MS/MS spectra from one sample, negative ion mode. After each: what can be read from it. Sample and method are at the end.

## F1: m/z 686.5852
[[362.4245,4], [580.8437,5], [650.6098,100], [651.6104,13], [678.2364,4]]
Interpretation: Reads as inorganic or metal-containing ion. Retention 18.3 min. Energy setting: 30.

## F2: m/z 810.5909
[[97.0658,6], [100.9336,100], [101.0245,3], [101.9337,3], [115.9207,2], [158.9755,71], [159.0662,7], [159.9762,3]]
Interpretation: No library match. No confident formula. Retention 18.3 min. Energy setting: 30.

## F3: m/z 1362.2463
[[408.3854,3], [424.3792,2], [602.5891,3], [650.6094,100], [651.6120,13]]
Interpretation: Ion formula C84H165N2O10-; adduct and structure open. This ion alone may not settle the call. Some main peaks are unassigned, so the spectrum may be mixed. Retention 18.3 min. Energy setting: 30.

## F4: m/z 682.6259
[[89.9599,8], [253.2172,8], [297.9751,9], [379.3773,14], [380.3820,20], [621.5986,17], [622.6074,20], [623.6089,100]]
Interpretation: Reads as inorganic or metal-containing ion. Retention 18.3 min. Energy setting: 30.

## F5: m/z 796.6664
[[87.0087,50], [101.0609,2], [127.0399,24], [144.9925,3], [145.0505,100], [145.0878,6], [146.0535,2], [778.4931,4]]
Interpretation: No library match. No confident formula. Retention 18.3 min. Energy setting: 30.

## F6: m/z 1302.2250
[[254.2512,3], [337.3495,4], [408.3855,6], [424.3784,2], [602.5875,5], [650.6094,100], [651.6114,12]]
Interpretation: Best ion formula, uncertain: C82H161N2O8-. Some main peaks are unassigned, so the spectrum may be mixed. Retention 18.3 min. Energy setting: 30.

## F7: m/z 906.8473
[[241.2895,5] = C17H37-, [254.2498,4] = C16H32NO-, [255.1967,8] = C15H27O3-, [255.2320,7] = C16H31O2-, [408.3839,8] = C26H50NO2-, [602.5878,5] = C40H76NO2-, [632.5981,4] = C41H78NO3-, [650.4739,4], [650.6099,100] = C41H80NO4-, [651.6154,19]]
Interpretation: Best ion formula, uncertain: C57H112NO6-. Retention 18.3 min. Energy setting: 30.

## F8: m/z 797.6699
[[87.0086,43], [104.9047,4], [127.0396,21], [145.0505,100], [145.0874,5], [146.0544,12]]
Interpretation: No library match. No confident formula. Retention 18.3 min. Energy setting: 30.

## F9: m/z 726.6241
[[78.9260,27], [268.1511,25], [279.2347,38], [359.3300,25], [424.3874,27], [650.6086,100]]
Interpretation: Best ion formula, uncertain: C43H84NO7-. This scan alone may not settle the call. Retention 18.3 min. Energy setting: 30.

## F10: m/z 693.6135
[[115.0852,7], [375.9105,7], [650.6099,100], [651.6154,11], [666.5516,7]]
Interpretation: Reads as inorganic or metal-containing ion. Retention 18.3 min. Energy setting: 30.

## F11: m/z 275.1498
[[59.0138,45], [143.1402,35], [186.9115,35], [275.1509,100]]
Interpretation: Best ion formula, uncertain: C13H23O6-. Retention 18.3 min. Energy setting: 30.

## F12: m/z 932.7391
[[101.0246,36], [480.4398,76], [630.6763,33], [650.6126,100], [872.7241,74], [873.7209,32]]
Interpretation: Best ion formula, uncertain: C52H102NO12-. This scan alone may not settle the call. Retention 18.3 min. Energy setting: 30.

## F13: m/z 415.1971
[[59.0139,100] = C2H3O2-, [61.6066,21], [140.5791,23], [143.0714,21] = C7H11O3-, [226.0934,21]]
Interpretation: Ion formula C20H31O9-; adduct and structure open. This scan alone may not settle the call. The spectrum may be mixed. Retention 18.3 min. Energy setting: 30.

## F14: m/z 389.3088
[[53.2361,3], [53.4086,3], [55.1946,3], [59.0138,100] = C2H3O2-, [87.0093,5] = C3H3O3-, [129.7701,3]]
Interpretation: Best ion formula, uncertain: C22H45O3S-. This scan alone may not settle the call. Retention 18.3 min. Energy setting: 30.

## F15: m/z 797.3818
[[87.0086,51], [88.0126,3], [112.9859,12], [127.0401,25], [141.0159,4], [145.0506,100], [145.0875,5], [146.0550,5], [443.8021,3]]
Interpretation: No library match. No confident formula. The spectrum may be mixed. Retention 18.3 min. Energy setting: 30.

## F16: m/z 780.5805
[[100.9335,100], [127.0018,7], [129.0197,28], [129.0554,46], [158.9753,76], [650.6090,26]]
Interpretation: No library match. No confident formula. Retention 18.3 min. Energy setting: 30.

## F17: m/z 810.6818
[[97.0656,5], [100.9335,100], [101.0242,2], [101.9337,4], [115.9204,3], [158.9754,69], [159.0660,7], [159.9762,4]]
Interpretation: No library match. No confident formula. The spectrum may be mixed. Retention 18.3 min. Energy setting: 30.

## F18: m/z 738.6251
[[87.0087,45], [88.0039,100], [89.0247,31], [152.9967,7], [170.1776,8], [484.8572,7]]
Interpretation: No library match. Tentative formulas, best first: C44H84NO7- 0.89. The first would be C42H81NO5 as [M+CH3COO]-. Assuming C44H84NO7-: assigned ions: 89.0247 C3H5O3-, 88.0039 C2H2NO3-, 87.0087 C3H3O3-. Retention 18.3 min. Energy setting: 30.

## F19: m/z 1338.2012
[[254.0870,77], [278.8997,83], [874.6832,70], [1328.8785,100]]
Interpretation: Best ion formula, uncertain: C82H162ClN2O8-. This ion alone may not settle the call. Some main peaks are unassigned, so the spectrum may be mixed. Retention 18.3 min. Energy setting: 30.

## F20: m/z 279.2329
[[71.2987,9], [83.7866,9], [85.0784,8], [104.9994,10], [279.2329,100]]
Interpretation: Ion formula C18H31O2-; adduct and structure open. Possibly formed in the source. Retention 18.3 min. Energy setting: 30.

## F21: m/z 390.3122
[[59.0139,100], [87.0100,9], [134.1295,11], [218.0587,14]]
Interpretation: Best ion formula, uncertain: C22H45O3S-. The selected precursor is its M+1 isotope peak. Retention 18.3 min. Energy setting: 30.

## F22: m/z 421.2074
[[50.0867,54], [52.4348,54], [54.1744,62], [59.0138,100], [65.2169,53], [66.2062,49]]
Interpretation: Ion formula C19H33O10-; adduct and structure open. This ion alone may not settle the call. Some main peaks are unassigned, so the spectrum may be mixed. Retention 18.3 min. Energy setting: 30.

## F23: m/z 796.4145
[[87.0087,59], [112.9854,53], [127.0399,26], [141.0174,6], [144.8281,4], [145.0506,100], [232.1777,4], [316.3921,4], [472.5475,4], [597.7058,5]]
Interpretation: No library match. No confident formula. Retention 18.3 min. Energy setting: 30.

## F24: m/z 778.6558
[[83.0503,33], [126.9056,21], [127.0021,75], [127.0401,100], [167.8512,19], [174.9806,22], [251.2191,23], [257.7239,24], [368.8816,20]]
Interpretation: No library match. No confident formula. The spectrum may be mixed. Retention 18.3 min. Energy setting: 30.

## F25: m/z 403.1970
[[59.0137,100] = C2H3O2-, [104.4394,20], [115.6867,23]]
Interpretation: Ion formula C19H31O9-; adduct and structure open. This scan alone may not settle the call. Retention 18.3 min. Energy setting: 30.

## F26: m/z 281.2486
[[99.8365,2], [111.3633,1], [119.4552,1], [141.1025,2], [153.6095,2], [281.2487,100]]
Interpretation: Best ion formula, uncertain: C18H33O2-. This scan alone may not settle the call. Retention 18.3 min. Energy setting: 30.

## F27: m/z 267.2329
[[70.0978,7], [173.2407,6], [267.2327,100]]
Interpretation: Ion formula C17H31O2-; adduct and structure open. Possibly formed in the source. Retention 18.3 min. Energy setting: 30.

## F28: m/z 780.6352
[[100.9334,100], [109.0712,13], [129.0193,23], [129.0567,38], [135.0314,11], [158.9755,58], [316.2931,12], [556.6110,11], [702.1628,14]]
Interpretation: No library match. No confident formula. The spectrum may be mixed. Retention 18.3 min. Energy setting: 30.

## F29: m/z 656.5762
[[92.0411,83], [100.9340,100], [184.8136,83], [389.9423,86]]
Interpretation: Reads as inorganic or metal-containing ion. Retention 18.3 min. Energy setting: 30.

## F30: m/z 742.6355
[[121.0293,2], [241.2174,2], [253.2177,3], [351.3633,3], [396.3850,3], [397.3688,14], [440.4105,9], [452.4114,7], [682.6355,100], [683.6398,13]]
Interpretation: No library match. Tentative formulas, best first: C47H84NO5- 0.89. Assuming C47H84NO5-: assigned ions: 452.4114 C28H54NO3-, 440.4105 C27H54NO3-, 397.3688 C25H49O3-. The spectrum may be mixed. Retention 18.3 min. Energy setting: 30.

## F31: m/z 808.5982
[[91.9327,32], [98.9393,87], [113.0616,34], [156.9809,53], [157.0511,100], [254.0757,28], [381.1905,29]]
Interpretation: Best ion formula, uncertain: C44H88ClNO7P-. This ion alone may not settle the call. Retention 18.3 min. Energy setting: 30.

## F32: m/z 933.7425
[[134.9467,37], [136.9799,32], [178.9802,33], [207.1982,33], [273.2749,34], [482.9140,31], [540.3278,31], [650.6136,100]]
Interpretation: Best ion formula, uncertain: C52H102NO12-. The selected precursor is its M+1 isotope peak. Retention 18.4 min. Energy setting: 30.

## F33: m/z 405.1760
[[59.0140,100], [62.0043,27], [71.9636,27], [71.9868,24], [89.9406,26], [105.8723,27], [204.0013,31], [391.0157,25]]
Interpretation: Best ion formula, uncertain: C18H29O10-. This scan alone may not settle the call. Some main peaks are unassigned, so the spectrum may be mixed. The spectrum may be mixed. Retention 18.4 min. Energy setting: 30.

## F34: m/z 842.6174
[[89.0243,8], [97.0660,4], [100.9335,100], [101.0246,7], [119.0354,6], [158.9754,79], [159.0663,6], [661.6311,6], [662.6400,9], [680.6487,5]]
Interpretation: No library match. No confident formula. Retention 18.4 min. Energy setting: 30.

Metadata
Species: Caenorhabditis elegans
Instrument: Thermo Orbitrap ID-X Tribrid
Medium: NGM plates with OP50, 51 mM NaCl
Genotype: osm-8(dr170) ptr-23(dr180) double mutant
Method: negative mode lipidomics, C18
Time: day 1 adult
Material: whole worms (day 1 adults)
Run details: sample source: C.Elegans tissue
Dataset: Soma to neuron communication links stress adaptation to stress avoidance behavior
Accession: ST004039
